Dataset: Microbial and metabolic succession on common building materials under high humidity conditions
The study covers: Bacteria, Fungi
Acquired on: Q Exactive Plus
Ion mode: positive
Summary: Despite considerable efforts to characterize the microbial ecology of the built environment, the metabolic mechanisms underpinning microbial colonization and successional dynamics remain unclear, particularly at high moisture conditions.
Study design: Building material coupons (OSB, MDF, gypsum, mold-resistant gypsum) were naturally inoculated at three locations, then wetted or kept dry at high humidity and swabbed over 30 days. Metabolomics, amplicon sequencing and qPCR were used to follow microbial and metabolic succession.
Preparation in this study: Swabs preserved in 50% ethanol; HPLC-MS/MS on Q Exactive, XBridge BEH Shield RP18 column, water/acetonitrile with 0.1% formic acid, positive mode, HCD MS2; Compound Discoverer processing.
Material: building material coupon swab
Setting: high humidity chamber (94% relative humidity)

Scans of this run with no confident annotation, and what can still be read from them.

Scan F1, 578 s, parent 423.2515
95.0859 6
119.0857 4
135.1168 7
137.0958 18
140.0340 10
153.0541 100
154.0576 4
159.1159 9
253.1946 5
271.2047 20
Likely formula C27H34O4 ([M+H]+, ion C27H35O4+). (p = 0.73).
Fragment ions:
m/z 95.0859 C7H11+
m/z 119.0857 C9H11+
m/z 135.1168 C10H15+
m/z 137.0958 C9H13O+
m/z 153.0541 C8H9O3+
m/z 159.1159 C12H15+
m/z 253.1946 C19H25+
m/z 271.2047 C19H27O+

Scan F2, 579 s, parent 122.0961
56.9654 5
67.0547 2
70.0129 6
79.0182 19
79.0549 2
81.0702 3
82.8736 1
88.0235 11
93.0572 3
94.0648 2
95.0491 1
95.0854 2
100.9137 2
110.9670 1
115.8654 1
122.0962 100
Composition C8H12N+; not identified further. This scan alone may not settle the call.

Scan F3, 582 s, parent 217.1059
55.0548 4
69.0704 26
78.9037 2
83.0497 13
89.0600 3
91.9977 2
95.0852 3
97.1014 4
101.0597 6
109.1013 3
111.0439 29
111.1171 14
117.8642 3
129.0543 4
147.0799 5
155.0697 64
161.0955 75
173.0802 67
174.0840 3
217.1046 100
Fragments with one fitting formula: 111.1171 C8H15+, 111.0439 C6H7O2+, 101.0597 C5H9O2+, 83.0497 C5H7O+, 69.0704 C5H9+.

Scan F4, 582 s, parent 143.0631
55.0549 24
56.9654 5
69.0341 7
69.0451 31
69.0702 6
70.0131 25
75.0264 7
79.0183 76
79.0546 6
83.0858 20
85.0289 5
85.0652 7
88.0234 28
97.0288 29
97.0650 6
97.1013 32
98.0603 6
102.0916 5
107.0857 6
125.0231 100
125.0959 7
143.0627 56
Ion formula probably C6H11N2S+. The call may need more than this one scan. Much of the strong signal is not assigned to this ion.

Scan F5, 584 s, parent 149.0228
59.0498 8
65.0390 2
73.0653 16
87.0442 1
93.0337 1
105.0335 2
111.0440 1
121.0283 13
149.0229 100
Composition C8H5O3+; not identified further.

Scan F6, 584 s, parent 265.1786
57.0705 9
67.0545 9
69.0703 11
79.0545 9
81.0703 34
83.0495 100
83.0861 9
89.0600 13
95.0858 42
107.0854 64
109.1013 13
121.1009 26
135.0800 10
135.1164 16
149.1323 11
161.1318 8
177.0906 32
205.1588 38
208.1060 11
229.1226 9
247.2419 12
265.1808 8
Likely formula C16H24O3 ([M+H]+, ion C16H25O3+). (p = 0.82).
Structure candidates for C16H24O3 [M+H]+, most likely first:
Dehydrojuvabione, COC(=O)C1=CCC(C(C)CC(=O)C=C(C)C)CC1 0.47
CC=C(C)C(=O)C1C(C)=CC(OC(C)=O)CC1(C)C 0.04
none of these 0.49
Fragment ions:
m/z 57.0705 C4H9+
m/z 67.0545 C5H7+
m/z 69.0703 C5H9+
m/z 79.0545 C6H7+
m/z 81.0703 C6H9+
m/z 83.0495 C5H7O+
m/z 83.0861 C6H11+
m/z 95.0858 C7H11+
m/z 107.0854 C8H11+
m/z 109.1013 C8H13+
m/z 121.1009 C9H13+
m/z 135.0800 C9H11O+
m/z 135.1164 C10H15+
m/z 149.1323 C11H17+
m/z 161.1318 C12H17+
m/z 177.0906 C11H13O2+ (C5H12O lost)
m/z 205.1588 C14H21O+ (C2H4O2 lost)
m/z 265.1808 C16H25O3+ (precursor)

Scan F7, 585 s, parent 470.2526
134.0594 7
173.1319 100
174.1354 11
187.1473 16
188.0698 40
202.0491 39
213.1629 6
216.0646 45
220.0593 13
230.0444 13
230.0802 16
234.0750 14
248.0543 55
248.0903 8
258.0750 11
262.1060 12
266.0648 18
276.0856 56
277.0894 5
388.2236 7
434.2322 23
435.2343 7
Likely formula C27H35NO6 ([M+H]+, ion C27H36NO6+). (p = 0.81).
Fragment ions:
m/z 134.0594 C8H8NO+
m/z 173.1319 C13H17+
m/z 187.1473 C14H19+
m/z 188.0698 C11H10NO2+
m/z 202.0491 C11H8NO3+
m/z 213.1629 C16H21+
m/z 216.0646 C12H10NO3+
m/z 220.0593 C11H10NO4+
m/z 230.0444 C12H8NO4+
m/z 230.0802 C13H12NO3+
m/z 234.0750 C12H12NO4+
m/z 248.0543 C12H10NO5+
m/z 248.0903 C13H14NO4+
m/z 258.0750 C14H12NO4+
m/z 262.1060 C14H16NO4+
m/z 266.0648 C12H12NO6+
m/z 276.0856 C14H14NO5+
m/z 434.2322 C27H32NO4+ (2 H2O lost)

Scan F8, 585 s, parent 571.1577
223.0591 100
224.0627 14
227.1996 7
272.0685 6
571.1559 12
Composition C32H27O10+; not identified further. Likely class: Naphthopyrans. This scan alone may not settle the call. (p = 0.94).
Fragment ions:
m/z 223.0591 C11H11O5+
m/z 571.1559 C32H27O10+ (precursor)

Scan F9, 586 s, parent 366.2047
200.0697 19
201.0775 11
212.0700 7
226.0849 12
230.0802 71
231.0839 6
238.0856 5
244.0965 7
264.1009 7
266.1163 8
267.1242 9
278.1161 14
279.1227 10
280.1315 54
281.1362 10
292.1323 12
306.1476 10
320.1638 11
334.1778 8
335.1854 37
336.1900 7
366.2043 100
Tentatively Leporin A, CC=CC1Oc2c(-c3ccccc3)cn(OC)c(=O)c2C2C(C)CCCC12 or a related isomer (C23H27NO3, [M+H]+). (p = 0.51).
Structure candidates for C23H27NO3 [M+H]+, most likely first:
Leporin A, CC=CC1Oc2c(-c3ccccc3)cn(OC)c(=O)c2C2C(C)CCCC12 0.31
CC=CC1Oc2c(-c3ccccc3)cn(OC)c(=O)c2C2CC(C)CCC12 0.04
C=CC1(C)CC(C)=CC(C)C1c1c(O)c(-c2ccccc2)cn(OC)c1=O (in silico) 0.03
none of these 0.62
Fragment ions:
m/z 200.0697 C12H10NO2+
m/z 201.0775 C12H11NO2+•
m/z 212.0700 C13H10NO2+
m/z 226.0849 C14H12NO2+
m/z 230.0802 C13H12NO3+
m/z 238.0856 C15H12NO2+
m/z 244.0965 C14H14NO3+
m/z 264.1009 C17H14NO2+
m/z 266.1163 C17H16NO2+
m/z 267.1242 C17H17NO2+•
m/z 278.1161 C18H16NO2+ (C5H12O lost)
m/z 280.1315 C18H18NO2+ (C5H10O lost)
m/z 292.1323 C19H18NO2+ (C4H10O lost)
m/z 306.1476 C20H20NO2+ (C3H8O lost)
m/z 320.1638 C21H22NO2+ (C2H6O lost)
m/z 366.2043 C23H28NO3+ (precursor)

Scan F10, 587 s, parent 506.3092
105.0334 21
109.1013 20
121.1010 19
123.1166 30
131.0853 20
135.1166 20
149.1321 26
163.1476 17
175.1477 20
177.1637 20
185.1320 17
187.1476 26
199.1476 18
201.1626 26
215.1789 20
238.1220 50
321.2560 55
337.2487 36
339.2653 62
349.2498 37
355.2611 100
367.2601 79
Ion formula probably C28H44NO7+. Another ion of the same compound would help confirm this. (p = 0.52).
Fragment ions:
m/z 105.0334 C7H5O+
m/z 109.1013 C8H13+
m/z 121.1010 C9H13+
m/z 123.1166 C9H15+
m/z 131.0853 C10H11+
m/z 135.1166 C10H15+
m/z 149.1321 C11H17+
m/z 163.1476 C12H19+
m/z 175.1477 C13H19+
m/z 177.1637 C13H21+
m/z 185.1320 C14H17+
m/z 187.1476 C14H19+
m/z 199.1476 C15H19+
m/z 201.1626 C15H21+
m/z 215.1789 C16H23+
m/z 238.1220 C16H16NO+
m/z 321.2560 C24H33+
m/z 355.2611 C24H35O2+

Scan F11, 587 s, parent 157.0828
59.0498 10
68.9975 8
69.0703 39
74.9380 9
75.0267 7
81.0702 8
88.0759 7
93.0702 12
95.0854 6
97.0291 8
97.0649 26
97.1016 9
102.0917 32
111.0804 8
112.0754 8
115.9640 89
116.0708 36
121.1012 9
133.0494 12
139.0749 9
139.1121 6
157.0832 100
Ion formula probably C6H14NaO3+. Another ion of the same compound would help confirm this. Much of the strong signal is not assigned to this ion.

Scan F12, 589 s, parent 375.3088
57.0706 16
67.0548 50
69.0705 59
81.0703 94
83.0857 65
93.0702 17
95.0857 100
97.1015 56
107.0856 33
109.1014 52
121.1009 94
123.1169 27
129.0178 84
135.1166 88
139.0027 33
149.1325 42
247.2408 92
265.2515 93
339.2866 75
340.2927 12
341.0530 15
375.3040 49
Likely the lipid MG 18:0;O (C21H42O5, [M+H]+). (p = 0.86).
Fragment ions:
m/z 57.0706 C4H9+
m/z 67.0548 C5H7+
m/z 69.0705 C5H9+
m/z 81.0703 C6H9+
m/z 83.0857 C6H11+
m/z 93.0702 C7H9+
m/z 95.0857 C7H11+
m/z 97.1015 C7H13+
m/z 107.0856 C8H11+
m/z 109.1014 C8H13+
m/z 121.1009 C9H13+
m/z 123.1169 C9H15+
m/z 135.1166 C10H15+
m/z 149.1325 C11H17+
m/z 247.2408 C18H31+
m/z 265.2515 C18H33O+

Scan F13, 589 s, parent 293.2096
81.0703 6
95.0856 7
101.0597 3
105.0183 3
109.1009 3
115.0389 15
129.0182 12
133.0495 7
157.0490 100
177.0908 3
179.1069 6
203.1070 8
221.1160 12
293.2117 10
Composition C18H29O3+; not identified further. This scan alone may not settle the call. Much of the strong signal is not assigned to this ion.

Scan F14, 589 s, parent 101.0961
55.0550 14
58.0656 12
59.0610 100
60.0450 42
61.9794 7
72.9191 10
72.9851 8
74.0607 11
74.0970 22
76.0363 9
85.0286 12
Ion formula probably C6H13O+. This scan alone may not settle the call. Much of the strong signal is not assigned to this ion.

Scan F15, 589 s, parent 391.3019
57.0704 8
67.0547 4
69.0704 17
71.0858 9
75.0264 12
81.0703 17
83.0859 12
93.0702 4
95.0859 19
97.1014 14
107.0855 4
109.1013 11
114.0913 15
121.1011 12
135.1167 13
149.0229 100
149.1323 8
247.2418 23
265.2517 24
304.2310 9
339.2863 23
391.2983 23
Fragments with one fitting formula: 149.1323 C11H17+, 135.1167 C10H15+, 121.1011 C9H13+, 114.0913 C6H12NO+, 109.1013 C8H13+, 97.1014 C7H13+, 95.0859 C7H11+, 83.0859 C6H11+, 81.0703 C6H9+, 71.0858 C5H11+, 69.0704 C5H9+, 57.0704 C4H9+.

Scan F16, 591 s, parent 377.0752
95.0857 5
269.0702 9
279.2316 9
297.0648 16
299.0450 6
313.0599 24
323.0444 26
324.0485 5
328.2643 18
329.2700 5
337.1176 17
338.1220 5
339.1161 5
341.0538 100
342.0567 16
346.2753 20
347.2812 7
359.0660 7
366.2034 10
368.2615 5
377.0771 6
Precursor loses 2 H2O to 341.0538, 3 H2O to 323.0444, CH2O2 + H2O to 313.0599. Fragments with one fitting formula: 95.0857 C7H11+. Tentative formulas, best first: C20H13N2O6+, score 0.57. The first would be C20H12N2O6 as [M+H]+.

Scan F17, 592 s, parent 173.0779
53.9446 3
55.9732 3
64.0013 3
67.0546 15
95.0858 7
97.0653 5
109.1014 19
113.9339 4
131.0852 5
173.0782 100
Composition C6H14NaO4+; not identified further. Another ion of the same compound would help confirm this.

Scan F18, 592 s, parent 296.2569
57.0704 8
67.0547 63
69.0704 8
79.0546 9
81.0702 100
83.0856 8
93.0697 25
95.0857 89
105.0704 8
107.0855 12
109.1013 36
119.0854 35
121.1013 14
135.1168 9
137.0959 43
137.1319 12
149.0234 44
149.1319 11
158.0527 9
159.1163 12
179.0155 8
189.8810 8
A weak lead: FA 16:3 ethyl ester, C18H30O2, [M+NH4]+. (p = 0.50).
Fragment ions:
m/z 57.0704 C4H9+
m/z 67.0547 C5H7+
m/z 69.0704 C5H9+
m/z 79.0546 C6H7+
m/z 81.0702 C6H9+
m/z 83.0856 C6H11+
m/z 93.0697 C7H9+
m/z 95.0857 C7H11+
m/z 105.0704 C8H9+
m/z 107.0855 C8H11+
m/z 109.1013 C8H13+
m/z 119.0854 C9H11+
m/z 121.1013 C9H13+
m/z 135.1168 C10H15+
m/z 137.0959 C9H13O+
m/z 137.1319 C10H17+
m/z 149.1319 C11H17+
m/z 159.1163 C12H15+

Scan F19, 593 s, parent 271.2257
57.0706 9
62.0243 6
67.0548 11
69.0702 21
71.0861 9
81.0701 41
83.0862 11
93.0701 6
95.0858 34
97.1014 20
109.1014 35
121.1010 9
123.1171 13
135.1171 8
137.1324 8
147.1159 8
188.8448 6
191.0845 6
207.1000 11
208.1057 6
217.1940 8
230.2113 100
Likely formula C16H30O3 ([M+H]+, ion C16H31O3+). (p = 0.70).
Fragment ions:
m/z 57.0706 C4H9+
m/z 67.0548 C5H7+
m/z 69.0702 C5H9+
m/z 71.0861 C5H11+
m/z 81.0701 C6H9+
m/z 83.0862 C6H11+
m/z 93.0701 C7H9+
m/z 95.0858 C7H11+
m/z 97.1014 C7H13+
m/z 109.1014 C8H13+
m/z 121.1010 C9H13+
m/z 123.1171 C9H15+
m/z 135.1171 C10H15+
m/z 137.1324 C10H17+
m/z 147.1159 C11H15+
m/z 217.1940 C16H25+ (3 H2O lost)

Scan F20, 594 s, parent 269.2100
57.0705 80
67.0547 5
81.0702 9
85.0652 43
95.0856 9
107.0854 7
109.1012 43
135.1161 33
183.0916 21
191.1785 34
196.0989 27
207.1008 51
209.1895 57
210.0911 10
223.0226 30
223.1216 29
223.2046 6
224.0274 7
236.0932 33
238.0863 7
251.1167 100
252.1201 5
Composition C16H29O3+; not identified further.

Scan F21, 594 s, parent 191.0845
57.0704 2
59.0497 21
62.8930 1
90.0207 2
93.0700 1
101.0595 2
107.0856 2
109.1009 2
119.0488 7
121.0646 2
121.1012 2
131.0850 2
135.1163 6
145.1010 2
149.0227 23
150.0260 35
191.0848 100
Fragments with one fitting formula: 109.1009 C8H13+, 101.0595 C5H9O2+, 59.0497 C3H7O+, 57.0704 C4H9+.

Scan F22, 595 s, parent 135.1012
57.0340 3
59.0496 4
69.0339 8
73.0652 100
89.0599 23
[M+H]+ of C6H14O3, probably 2-(2-Ethoxyethoxy)ethanol, CCOCCOCCO. Likely class: Organooxygen compounds. (p = 0.80).
Structure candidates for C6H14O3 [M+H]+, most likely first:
2-(2-Ethoxyethoxy)ethanol, CCOCCOCCO 0.80
none of these 0.20
Fragment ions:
m/z 59.0496 C3H7O+ (C3H8O2 lost)
m/z 69.0339 C4H5O+ (C2H10O2 lost)
m/z 73.0652 C4H9O+ from *CCOCC
m/z 89.0599 C4H9O2+ (C2H6O lost)
